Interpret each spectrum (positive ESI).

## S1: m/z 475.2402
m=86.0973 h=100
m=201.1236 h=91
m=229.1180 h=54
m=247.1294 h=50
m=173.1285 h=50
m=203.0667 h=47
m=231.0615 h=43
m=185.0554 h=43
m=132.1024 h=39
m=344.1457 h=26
Tentative composition C20H35N4O9+. (p = 0.80). tR 3.4 min.
Annotated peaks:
  86.0973: C5H12N+
  132.1024: C6H14NO2+
  173.1285: C8H17N2O2+
  185.0554: C7H9N2O4+
  201.1236: C9H17N2O3+
  203.0667: C7H11N2O5+
  229.1180: C10H17N2O4+
  231.0615: C8H11N2O6+
  247.1294: C10H19N2O5+
  344.1457: C14H22N3O7+ (loss of C6H13NO2)
Ranked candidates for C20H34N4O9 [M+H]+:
  CC(C)CC(N)C(=O)NC(CC(=O)O)C(=O)NC(CC(=O)O)C(=O)NC(CC(C)C)C(=O)O (in silico): 0.04
  CCC(C)C(N)C(=O)NC(CC(=O)O)C(=O)NC(CC(=O)O)C(=O)NC(CC(C)C)C(=O)O (in silico): 0.03
  CCC(C)C(N)C(=O)NC(CC(=O)O)C(=O)NC(CC(=O)O)C(=O)NC(C(=O)O)C(C)CC (in silico): 0.03
  not listed: 0.90

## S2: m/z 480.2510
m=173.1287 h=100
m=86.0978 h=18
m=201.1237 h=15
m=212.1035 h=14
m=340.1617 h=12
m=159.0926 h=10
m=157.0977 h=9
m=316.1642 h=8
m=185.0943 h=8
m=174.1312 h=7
By mass alone: 159.0926 C10H11N2+, 157.0977 C7H13N2O2+. No formula scored well. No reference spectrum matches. tR 3.4 min.

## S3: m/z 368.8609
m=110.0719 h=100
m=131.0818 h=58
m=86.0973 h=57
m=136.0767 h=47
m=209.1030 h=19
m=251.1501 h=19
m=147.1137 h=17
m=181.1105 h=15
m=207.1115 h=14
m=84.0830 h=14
By mass alone: 147.1137 C6H15N2O2+, 136.0767 C8H10NO+, 131.0818 C5H11N2O2+, 86.0973 C5H12N+. Often a marker: 136.0767 (tyrosine immonium), 86.0973 (leucine or isoleucine immonium); isomers are possible. No formula scored well. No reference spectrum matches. tR 3.4 min.

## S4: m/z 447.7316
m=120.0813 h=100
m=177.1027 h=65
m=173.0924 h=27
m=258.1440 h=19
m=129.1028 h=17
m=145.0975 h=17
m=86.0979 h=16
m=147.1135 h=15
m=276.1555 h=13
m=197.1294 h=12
By mass alone: 173.0924 C7H13N2O3+, 147.1135 C6H15N2O2+, 145.0975 C6H13N2O2+, 129.1028 C6H13N2O+, 120.0813 C8H10N+. Often a marker: 120.0813 (phenylalanine immonium); isomers are possible. No formula scored well. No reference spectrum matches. tR 3.5 min.

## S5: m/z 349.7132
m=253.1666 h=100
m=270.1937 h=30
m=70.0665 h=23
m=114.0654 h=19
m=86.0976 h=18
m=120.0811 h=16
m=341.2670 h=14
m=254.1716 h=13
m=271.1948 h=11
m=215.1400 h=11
By mass alone: 120.0811 C8H10N+. Often a marker: 120.0811 (phenylalanine immonium); isomers are possible. No formula scored well. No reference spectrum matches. tR 3.5 min.

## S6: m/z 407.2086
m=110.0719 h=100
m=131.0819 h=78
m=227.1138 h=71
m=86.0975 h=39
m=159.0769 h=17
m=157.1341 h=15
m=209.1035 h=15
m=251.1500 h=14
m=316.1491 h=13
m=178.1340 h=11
By mass alone: 159.0769 C6H11N2O3+, 157.1341 C8H17N2O+, 131.0819 C5H11N2O2+, 86.0975 C5H12N+. Often a marker: 86.0975 (leucine or isoleucine immonium); isomers are possible. Formula candidates: C23H27N4O3+ 0.19. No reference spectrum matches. tR 3.5 min.

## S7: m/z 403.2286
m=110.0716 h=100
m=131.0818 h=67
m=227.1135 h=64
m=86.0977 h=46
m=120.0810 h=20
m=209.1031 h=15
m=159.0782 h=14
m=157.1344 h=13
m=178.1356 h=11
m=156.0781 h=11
By mass alone: 157.1344 C8H17N2O+, 131.0818 C5H11N2O2+, 120.0810 C8H10N+, 110.0716 C5H8N3+. Often a marker: 120.0810 (phenylalanine immonium), 110.0716 (histidine immonium); isomers are possible. No formula scored well. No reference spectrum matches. tR 3.5 min.

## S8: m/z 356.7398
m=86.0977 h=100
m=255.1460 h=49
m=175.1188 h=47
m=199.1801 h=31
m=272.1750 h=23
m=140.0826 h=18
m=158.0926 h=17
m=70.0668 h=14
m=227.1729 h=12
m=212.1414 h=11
No formula scored well. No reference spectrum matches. tR 3.6 min.

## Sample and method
Organism or sample type: Acinonyx jubatus
MS platform: maXis
Material: feces
Treatment: diet change to new meat diet
Time: Pre-transition
Health: healthy
Method: C18 positive ESI maXis
Title: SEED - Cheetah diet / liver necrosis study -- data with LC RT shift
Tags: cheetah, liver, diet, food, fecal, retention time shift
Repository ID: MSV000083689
